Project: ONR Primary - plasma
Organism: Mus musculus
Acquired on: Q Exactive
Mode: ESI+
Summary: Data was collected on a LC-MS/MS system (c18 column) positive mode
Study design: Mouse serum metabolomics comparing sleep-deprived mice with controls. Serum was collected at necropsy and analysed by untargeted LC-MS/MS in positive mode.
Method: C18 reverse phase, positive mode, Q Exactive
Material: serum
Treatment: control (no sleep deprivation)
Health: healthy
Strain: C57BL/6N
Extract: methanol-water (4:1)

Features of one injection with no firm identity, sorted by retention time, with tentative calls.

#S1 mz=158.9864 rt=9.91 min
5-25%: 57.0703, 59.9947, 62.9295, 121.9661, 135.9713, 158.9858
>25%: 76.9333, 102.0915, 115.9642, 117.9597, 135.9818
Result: Likely inorganic or metal-containing ion. (p = 0.80)

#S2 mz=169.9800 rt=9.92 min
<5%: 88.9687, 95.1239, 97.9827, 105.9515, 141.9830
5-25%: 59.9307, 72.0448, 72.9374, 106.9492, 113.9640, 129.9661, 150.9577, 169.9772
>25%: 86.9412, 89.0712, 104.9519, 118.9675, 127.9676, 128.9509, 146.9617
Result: Likely inorganic or metal-containing ion. (p = 0.80)

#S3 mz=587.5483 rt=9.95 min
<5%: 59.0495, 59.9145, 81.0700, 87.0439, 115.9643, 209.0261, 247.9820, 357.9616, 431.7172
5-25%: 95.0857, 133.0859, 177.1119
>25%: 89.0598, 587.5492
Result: Tentatively N-[2-(hexadecanoylamino)ethyl]octadecanamide, CCCCCCCCCCCCCCCCCC(=O)NCCNC(=O)CCCCCCCCCCCCCCC or a related isomer (C36H72N2O2, [M+Na]+). Another ion of the same compound would help confirm this. (p = 0.69).
Peak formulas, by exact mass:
- 59.0495: C3H7O+
- 81.0700: C6H9+
- 87.0439: C4H7O2+
- 95.0857: C7H11+
- 587.5492: C36H72N2NaO2+ (precursor)

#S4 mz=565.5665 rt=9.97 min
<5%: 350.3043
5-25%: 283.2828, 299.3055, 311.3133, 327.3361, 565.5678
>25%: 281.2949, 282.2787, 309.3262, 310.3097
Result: [M+H]+ of C36H72N2O2; probably N-[2-(hexadecanoylamino)ethyl]octadecanamide, CCCCCCCCCCCCCCCCCC(=O)NCCNC(=O)CCCCCCCCCCCCCCC or a near isomer. Likely class: Fatty Acyls. (p = 0.73).
Peak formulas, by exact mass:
- 281.2949: C18H37N2+
- 282.2787: C18H36NO+
- 299.3055: C18H39N2O+
- 309.3262: C20H41N2+
- 310.3097: C20H40NO+
- 327.3361: C20H43N2O+
- 565.5678: C36H73N2O2+ (precursor)
Possible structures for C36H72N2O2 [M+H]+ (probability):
- N-[2-(hexadecanoylamino)ethyl]octadecanamide, CCCCCCCCCCCCCCCCCC(=O)NCCNC(=O)CCCCCCCCCCCCCCC, p=73%
- something else, p=27%

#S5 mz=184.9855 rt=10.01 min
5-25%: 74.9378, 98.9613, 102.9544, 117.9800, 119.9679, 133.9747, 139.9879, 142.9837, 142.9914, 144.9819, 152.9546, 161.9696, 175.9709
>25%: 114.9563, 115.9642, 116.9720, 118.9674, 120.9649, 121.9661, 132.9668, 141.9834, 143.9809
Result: Likely inorganic or metal-containing ion. (p = 0.80)

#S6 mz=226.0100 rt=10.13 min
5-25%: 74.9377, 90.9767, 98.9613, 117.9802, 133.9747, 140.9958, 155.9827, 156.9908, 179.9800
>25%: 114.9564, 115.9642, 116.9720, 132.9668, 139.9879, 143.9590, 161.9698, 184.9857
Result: Likely inorganic or metal-containing ion. (p = 0.80)

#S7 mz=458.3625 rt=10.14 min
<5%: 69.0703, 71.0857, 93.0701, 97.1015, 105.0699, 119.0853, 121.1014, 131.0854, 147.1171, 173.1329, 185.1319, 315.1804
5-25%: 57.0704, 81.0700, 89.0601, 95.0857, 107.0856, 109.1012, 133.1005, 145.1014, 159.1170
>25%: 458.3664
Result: Small ions: 173.1329 C13H17+, 159.1170 C12H15+, 147.1171 C11H15+, 145.1014 C11H13+, 131.0854 C10H11+, 121.1014 C9H13+, 119.0853 C9H11+, 109.1012 C8H13+, 107.0856 C8H11+, 105.0699 C8H9+, 97.1015 C7H13+, 95.0857 C7H11+, 93.0701 C7H9+, 89.0601 C4H9O2+, 81.0700 C6H9+, 71.0857 C5H11+, 69.0703 C5H9+, 57.0704 C4H9+.

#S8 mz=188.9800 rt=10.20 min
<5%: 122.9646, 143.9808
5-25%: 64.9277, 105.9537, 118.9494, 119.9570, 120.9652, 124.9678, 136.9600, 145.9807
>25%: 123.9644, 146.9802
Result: Likely inorganic or metal-containing ion. (p = 0.80)

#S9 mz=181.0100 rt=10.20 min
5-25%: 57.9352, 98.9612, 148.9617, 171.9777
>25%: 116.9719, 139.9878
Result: Likely inorganic or metal-containing ion. (p = 0.80)

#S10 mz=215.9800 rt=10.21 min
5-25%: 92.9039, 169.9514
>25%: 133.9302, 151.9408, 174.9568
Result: Likely inorganic or metal-containing ion. (p = 0.80)

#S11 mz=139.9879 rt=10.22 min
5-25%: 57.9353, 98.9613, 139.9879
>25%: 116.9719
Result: Likely inorganic or metal-containing ion. (p = 0.80)

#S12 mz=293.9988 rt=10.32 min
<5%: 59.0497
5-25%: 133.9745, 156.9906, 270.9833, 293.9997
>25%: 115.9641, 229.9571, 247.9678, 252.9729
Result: Likely inorganic or metal-containing ion. (p = 0.80)

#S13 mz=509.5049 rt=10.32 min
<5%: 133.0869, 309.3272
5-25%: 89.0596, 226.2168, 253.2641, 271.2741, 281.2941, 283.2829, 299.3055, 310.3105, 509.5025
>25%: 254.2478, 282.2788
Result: [M+H]+ of C32H64N2O2; probably N-[2-(tetradecanoylamino)ethyl]hexadecanamide, CCCCCCCCCCCCCCCC(=O)NCCNC(=O)CCCCCCCCCCCCC or a near isomer. (p = 0.78).
Peak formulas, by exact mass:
- 226.2168: C14H28NO+
- 253.2641: C16H33N2+
- 254.2478: C16H32NO+
- 271.2741: C16H35N2O+
- 281.2941: C18H37N2+
- 282.2788: C18H36NO+
- 299.3055: C18H39N2O+
- 309.3272: C20H41N2+
- 310.3105: C20H40NO+
- 509.5025: C32H65N2O2+ (precursor)
Possible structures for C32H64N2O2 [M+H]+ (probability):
- N-[2-(tetradecanoylamino)ethyl]hexadecanamide, CCCCCCCCCCCCCCCC(=O)NCCNC(=O)CCCCCCCCCCCCC, p=78%
- something else, p=22%

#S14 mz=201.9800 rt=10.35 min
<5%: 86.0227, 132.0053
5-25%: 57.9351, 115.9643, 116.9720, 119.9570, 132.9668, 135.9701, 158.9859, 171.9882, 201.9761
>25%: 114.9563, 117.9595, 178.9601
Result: Likely inorganic or metal-containing ion. (p = 0.80)

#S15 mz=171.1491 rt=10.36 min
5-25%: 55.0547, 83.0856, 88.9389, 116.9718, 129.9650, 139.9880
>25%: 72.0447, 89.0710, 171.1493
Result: [M+H]+ of C9H18N2O; best candidate, uncertain: 3-Cyclohexyl-1,1-dimethylurea, CN(C)C(=O)NC1CCCCC1. (p = 0.52).
Peak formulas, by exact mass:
- 55.0547: C4H7+
- 72.0447: C3H6NO+
- 83.0856: C6H11+
- 89.0710: C3H9N2O+
- 171.1493: C9H19N2O+ (precursor)
Possible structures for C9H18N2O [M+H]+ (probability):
- 3-Cyclohexyl-1,1-dimethylurea, CN(C)C(=O)NC1CCCCC1, p=52%
- something else, p=48%

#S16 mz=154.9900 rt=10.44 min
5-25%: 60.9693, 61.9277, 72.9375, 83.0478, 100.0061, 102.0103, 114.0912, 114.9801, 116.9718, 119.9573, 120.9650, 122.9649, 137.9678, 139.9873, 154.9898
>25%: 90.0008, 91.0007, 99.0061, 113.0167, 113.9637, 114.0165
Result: Probably not a sample metabolite as such: iron adduct ion, FeC4H7N2O+. This scan alone may not settle the call. (p = 0.90)

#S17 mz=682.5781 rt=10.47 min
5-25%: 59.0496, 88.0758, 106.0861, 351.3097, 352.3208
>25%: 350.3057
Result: Ranked ion formulas (unconfirmed): C44H76NO4+, score 0.33. Small ions: 106.0861 C4H12NO2+, 88.0758 C4H10NO+, 59.0496 C3H7O+.

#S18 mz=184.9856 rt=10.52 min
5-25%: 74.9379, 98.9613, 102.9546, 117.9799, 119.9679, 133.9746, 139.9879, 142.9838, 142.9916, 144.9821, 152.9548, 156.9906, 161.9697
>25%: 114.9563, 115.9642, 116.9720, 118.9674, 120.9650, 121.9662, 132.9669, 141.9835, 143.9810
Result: Likely inorganic or metal-containing ion. (p = 0.80)

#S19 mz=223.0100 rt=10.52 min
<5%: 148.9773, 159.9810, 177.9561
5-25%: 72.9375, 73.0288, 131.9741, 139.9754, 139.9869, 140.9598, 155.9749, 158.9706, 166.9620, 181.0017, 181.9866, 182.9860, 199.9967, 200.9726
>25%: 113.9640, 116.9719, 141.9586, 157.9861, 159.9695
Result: Likely inorganic or metal-containing ion. (p = 0.80)

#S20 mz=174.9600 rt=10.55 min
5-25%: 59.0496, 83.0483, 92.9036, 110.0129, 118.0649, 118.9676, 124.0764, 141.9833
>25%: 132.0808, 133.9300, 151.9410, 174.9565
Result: Likely inorganic or metal-containing ion. (p = 0.80)

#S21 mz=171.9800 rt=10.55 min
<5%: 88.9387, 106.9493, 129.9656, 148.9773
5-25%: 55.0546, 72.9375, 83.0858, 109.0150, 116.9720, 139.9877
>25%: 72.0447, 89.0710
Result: Unassigned.

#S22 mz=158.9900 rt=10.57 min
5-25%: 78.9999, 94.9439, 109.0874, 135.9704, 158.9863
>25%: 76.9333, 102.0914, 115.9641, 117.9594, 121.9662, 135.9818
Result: Likely inorganic or metal-containing ion. (p = 0.80)
